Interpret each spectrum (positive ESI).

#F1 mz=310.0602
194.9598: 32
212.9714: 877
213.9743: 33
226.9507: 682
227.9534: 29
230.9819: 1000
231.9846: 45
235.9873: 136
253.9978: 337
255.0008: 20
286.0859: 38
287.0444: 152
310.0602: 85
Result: Likely inorganic or metal-containing ion. (p = 0.80). RT = 5.1 min

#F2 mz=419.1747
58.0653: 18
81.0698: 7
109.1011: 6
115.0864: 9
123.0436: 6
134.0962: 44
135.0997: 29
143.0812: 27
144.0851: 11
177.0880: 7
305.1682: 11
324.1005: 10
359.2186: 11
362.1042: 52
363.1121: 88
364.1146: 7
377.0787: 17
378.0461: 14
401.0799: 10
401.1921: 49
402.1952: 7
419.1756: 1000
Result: Mass differences fit C4H8 to 363.1121. Small ions: 143.0812 C6H11N2O2+, 134.0962 C9H12N+, 123.0436 C7H7O2+, 115.0864 C5H11N2O+, 109.1011 C8H13+, 81.0698 C6H9+, 58.0653 C3H8N+. No formula scored well. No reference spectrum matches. RT = 5.1 min

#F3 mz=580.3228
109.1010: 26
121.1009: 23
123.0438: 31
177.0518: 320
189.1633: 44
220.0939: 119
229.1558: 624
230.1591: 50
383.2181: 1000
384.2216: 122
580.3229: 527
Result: Ion formula probably C32H47NNaO7+. Another ion of the same compound would help confirm this. (p = 0.63). RT = 5.1 min.
Assigned peaks: 580.3229 = C32H47NNaO7+ (precursor) | 383.2181 = C22H32NaO4+ (C10H15NO3 lost) | 229.1558 = C14H22NaO+ | 220.0939 = C10H15NNaO3+ | 189.1633 = C14H21+ | 177.0518 = C8H10NaO3+

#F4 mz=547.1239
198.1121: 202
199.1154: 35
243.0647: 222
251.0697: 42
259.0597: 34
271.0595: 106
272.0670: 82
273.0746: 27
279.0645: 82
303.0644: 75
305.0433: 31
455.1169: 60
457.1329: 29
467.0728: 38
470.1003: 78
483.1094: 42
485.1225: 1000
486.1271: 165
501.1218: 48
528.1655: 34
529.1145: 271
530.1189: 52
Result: C29H23O11+; most likely C29H22O11 as [M+H]+. No structure assigned. (p = 0.79). RT = 5.1 min.
Assigned peaks: 485.1225 = C28H21O8+ (CH2O3 lost) | 303.0644 = C19H11O4+ | 279.0645 = C17H11O4+ | 271.0595 = C15H11O5+ | 251.0697 = C16H11O3+ | 243.0647 = C14H11O4+

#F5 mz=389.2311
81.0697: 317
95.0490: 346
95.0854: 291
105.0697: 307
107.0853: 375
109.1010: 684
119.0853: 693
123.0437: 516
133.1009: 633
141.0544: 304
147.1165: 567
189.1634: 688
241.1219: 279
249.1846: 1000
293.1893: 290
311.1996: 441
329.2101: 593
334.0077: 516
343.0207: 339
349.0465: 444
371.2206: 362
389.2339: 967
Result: Mass differences fit H2O to 371.2206, C2H4O2 to 329.2101. Ranked ion formulas (unconfirmed): C23H33O5+ (score 0.91, explains 86%). If C23H33O5+: assigned ions: 371.2206 C23H31O4+, 329.2101 C21H29O3+, 311.1996 C21H27O2+, 293.1893 C21H25O+, 249.1846 C16H25O2+, 241.1219 C16H17O2+, 189.1634 C14H21+, 147.1165 C11H15+, 141.0544 C7H9O3+, 133.1009 C10H13+, 123.0437 C7H7O2+, 119.0853 C9H11+, 109.1010 C8H13+, 107.0853 C8H11+, 105.0697 C8H9+, 95.0854 C7H11+, 95.0490 C6H7O+, 81.0697 C6H9+. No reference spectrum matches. RT = 5.1 min

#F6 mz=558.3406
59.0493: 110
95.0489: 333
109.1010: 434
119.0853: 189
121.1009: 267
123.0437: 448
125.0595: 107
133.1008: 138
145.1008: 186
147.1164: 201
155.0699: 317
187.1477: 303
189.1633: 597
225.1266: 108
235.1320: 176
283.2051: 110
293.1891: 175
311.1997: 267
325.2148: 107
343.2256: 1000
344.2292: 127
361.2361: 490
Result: Ion formula probably C32H48NO7+. Another ion of the same compound would help confirm this. (p = 0.66). RT = 5.2 min.
Assigned peaks: 361.2361 = C22H33O4+ (C10H15NO3 lost) | 343.2256 = C22H31O3+ | 325.2148 = C22H29O2+ | 311.1997 = C21H27O2+ | 293.1891 = C21H25O+ | 283.2051 = C20H27O+ | 235.1320 = C14H19O3+ | 225.1266 = C16H17O+ | 189.1633 = C14H21+ | 187.1477 = C14H19+ | 155.0699 = C8H11O3+ | 147.1164 = C11H15+ | 145.1008 = C11H13+ | 133.1008 = C10H13+ | 125.0595 = C7H9O2+ | 123.0437 = C7H7O2+ | 121.1009 = C9H13+ | 119.0853 = C9H11+ | 109.1010 = C8H13+ | 95.0489 = C6H7O+ | 59.0493 = C3H7O+

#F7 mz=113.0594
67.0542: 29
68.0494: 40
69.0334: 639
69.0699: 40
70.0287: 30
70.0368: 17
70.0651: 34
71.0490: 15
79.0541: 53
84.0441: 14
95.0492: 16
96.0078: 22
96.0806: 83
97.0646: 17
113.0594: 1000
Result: Tentatively (Hydroxyethyl)methacrylate, C=C(C)C(=O)OCCO (C6H10O3, [M+H-H2O]+). (p = 0.67). RT = 5.1 min.
Possible structures for C6H10O3 [M+H-H2O]+ (probability): 0.67 (Hydroxyethyl)methacrylate, C=C(C)C(=O)OCCO | 0.33 other
Assigned peaks: 113.0594 = C6H9O2+ (precursor) | 69.0699 = C5H9+ (CO2 lost) | 69.0334 = C4H5O+ (C2H4O lost) | 67.0542 = C5H7+ (CH2O2 lost)

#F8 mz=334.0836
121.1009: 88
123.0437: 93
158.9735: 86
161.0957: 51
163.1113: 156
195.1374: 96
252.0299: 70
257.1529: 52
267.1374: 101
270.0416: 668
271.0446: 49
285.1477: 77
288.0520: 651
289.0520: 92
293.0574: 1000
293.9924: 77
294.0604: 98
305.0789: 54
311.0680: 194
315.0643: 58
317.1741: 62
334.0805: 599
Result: Small ions: 163.1113 C11H15O+, 123.0437 C7H7O2+, 121.1009 C9H13+. No formula scored well. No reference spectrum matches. RT = 5.2 min

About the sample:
Organism or sample type: Alternaria
MS platform: Q Exactive
Study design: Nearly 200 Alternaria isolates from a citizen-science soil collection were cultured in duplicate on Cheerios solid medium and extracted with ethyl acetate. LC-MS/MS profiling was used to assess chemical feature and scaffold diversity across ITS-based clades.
Extract: ethyl acetate
Material: fungal culture extract
Time: 3 weeks
Method: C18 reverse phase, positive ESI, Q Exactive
Title: Chemical and Genetic Fungal Diversity
Accession: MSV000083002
